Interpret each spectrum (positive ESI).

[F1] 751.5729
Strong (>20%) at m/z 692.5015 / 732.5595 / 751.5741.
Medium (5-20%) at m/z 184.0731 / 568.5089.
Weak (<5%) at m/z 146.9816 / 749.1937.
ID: Tentative composition C41H81N2NaO6P+. (p = 0.71). Elutes at 6.0 min.
Peak formulas, by exact mass: m/z 692.5015 C38H72NNaO6P+ loss of C3H9N | m/z 751.5741 C41H81N2NaO6P+ precursor

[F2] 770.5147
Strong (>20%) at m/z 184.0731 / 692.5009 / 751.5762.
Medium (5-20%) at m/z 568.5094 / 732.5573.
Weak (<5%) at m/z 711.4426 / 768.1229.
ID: Tentative composition C45H73NO7P+. Elutes at 6.0 min.

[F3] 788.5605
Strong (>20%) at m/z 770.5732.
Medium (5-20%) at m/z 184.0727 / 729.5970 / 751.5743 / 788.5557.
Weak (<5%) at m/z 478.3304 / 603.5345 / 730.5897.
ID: Tentative composition C46H79NO7P+. This ion alone may not settle the call. Much of the strong signal is not assigned to this ion. Elutes at 6.0 min.

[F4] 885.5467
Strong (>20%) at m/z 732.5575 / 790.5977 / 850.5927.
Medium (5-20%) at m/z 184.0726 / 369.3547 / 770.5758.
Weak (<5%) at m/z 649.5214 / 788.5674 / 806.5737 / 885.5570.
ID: Probably PI 36:2, C45H83O13P, as [M+Na]+. This ion alone may not settle the call. (p = 0.86). Elutes at 6.0 min.

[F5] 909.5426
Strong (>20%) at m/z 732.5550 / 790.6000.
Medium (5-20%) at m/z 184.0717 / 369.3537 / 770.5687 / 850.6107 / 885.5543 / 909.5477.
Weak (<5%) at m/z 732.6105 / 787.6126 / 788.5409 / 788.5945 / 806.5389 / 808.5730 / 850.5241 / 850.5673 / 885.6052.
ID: Probably PI 38:4, C47H83O13P, as [M+Na]+. This ion alone may not settle the call. (p = 0.87). Elutes at 6.0 min.
Peak formulas, by exact mass: m/z 369.3537 C27H45+ | m/z 770.5687 C45H79NaO8+• | m/z 909.5477 C47H83NaO13P+ precursor

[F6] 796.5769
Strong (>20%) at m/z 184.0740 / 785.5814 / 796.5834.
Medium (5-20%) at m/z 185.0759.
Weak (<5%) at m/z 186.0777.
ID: Tentative composition C45H81NO8P+. The selected precursor is its M+2 isotope peak. Elutes at 6.1 min.

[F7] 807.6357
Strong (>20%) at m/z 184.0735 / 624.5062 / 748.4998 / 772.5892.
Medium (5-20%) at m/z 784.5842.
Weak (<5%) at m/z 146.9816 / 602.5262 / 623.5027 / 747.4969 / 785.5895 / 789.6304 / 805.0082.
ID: Tentative composition C47H88N2O6P+. This scan alone may not settle the call. Elutes at 6.4 min.

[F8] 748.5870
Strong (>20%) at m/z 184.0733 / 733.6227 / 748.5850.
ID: The ion is C41H83NO8P+. Elutes at 6.7 min.

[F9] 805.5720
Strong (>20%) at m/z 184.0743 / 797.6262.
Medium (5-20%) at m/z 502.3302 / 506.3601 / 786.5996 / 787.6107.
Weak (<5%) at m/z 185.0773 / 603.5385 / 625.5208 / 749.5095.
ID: Tentative composition C42H82N2O10P+. Much of the strong signal is not assigned to this ion. Elutes at 6.8 min.

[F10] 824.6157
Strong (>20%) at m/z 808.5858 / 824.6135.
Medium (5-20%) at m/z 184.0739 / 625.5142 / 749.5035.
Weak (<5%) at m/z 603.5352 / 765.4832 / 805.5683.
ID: Tentative composition C47H87NO8P+. Elutes at 6.8 min.
Peak formulas, by exact mass: m/z 184.0739 C5H15NO4P+ | m/z 603.5352 C39H71O4+ | m/z 808.5858 C46H83NO8P+ loss of CH4 | m/z 824.6135 C47H87NO8P+ precursor

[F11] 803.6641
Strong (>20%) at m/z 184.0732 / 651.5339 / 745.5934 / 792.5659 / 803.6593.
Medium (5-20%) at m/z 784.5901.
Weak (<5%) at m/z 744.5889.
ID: Tentative composition C45H92N2O7P+. (p = 0.65). Elutes at 6.9 min.
Peak formulas, by exact mass: m/z 184.0732 C5H15NO4P+ | m/z 651.5339 C36H76O7P+ | m/z 803.6593 C45H92N2O7P+ precursor

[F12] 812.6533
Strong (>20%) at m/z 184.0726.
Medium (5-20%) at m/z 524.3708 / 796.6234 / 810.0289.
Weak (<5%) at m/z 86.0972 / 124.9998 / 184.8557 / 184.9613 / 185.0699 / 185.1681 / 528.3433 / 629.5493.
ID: Tentative composition C47H91NO7P+. (p = 0.83). Elutes at 6.9 min.
Peak formulas, by exact mass: m/z 124.9998 C2H6O4P+ | m/z 184.0726 C5H15NO4P+ | m/z 524.3708 C26H55NO7P+ | m/z 796.6234 C46H87NO7P+ loss of CH4

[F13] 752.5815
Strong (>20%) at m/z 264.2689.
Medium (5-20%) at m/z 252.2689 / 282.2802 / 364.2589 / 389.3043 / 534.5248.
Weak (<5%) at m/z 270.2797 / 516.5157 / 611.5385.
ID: Formula candidates: C47H78NO6+ 0.28. Elutes at 7.1 min.

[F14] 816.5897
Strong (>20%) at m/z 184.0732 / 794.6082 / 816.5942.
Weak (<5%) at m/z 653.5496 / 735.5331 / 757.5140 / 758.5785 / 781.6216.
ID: The ion is C46H84NNaO7P+. This ion alone may not settle the call. Much of the strong signal is not assigned to this ion. Elutes at 7.1 min.

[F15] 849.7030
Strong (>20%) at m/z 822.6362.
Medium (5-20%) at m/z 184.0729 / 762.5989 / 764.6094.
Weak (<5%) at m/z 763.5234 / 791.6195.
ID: Tentative composition C47H98N2O8P+. Much of the strong signal is not assigned to this ion. Elutes at 7.1 min.

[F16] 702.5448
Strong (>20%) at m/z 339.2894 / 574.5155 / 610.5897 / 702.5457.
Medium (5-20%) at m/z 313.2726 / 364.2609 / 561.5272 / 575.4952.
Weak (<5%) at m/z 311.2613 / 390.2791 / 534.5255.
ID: The ion is C39H77NO7P+. Elutes at 7.1 min.

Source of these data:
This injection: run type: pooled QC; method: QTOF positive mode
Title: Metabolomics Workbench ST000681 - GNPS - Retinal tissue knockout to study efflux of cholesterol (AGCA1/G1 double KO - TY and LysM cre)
